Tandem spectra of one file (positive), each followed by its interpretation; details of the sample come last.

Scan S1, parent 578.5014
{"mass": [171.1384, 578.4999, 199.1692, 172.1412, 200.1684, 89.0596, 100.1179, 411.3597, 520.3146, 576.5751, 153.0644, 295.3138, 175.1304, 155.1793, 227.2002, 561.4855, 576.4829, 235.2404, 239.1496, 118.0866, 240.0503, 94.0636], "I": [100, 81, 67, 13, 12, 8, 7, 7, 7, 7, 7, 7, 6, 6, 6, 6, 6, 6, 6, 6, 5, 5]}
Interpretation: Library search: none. Formula: undetermined. Low-mass fragments fit 171.1384 C10H19O2+, 155.1793 C11H23+, 118.0866 C5H12NO2+, 89.0596 C4H9O2+. Elutes at 531 s.

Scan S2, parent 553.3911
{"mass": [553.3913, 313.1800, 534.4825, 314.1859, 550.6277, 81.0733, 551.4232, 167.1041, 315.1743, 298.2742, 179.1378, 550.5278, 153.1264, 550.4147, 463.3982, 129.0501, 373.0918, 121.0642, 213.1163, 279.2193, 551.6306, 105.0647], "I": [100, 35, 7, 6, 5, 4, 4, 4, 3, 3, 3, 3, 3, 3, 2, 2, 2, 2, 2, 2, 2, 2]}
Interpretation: [M+Na]+ of C30H58O5S; a weak lead is CCCCCCCCCCCCOC(=O)CCSCCC(=O)OCCCCCCC(O)CCCCC or something close to it. Another ion of the same compound would help confirm this. Elutes at 536 s.
Peak assignments: 553.3913 = C30H58NaO5S+ precursor | 167.1041 = C8H16NaO2+ | 153.1264 = C10H17O+ | 121.0642 = C8H9O+

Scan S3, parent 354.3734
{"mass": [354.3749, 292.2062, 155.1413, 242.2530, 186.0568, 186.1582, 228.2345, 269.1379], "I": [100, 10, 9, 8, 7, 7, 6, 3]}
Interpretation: Tentative composition C23H48NO+. This scan alone may not settle the call. Elutes at 543 s.

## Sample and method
Organism or sample type: Homo sapiens
MS platform: maXis
Preparation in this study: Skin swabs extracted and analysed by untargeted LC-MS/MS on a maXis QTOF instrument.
Clinical group: psoriasis
Material: skin swab
Project: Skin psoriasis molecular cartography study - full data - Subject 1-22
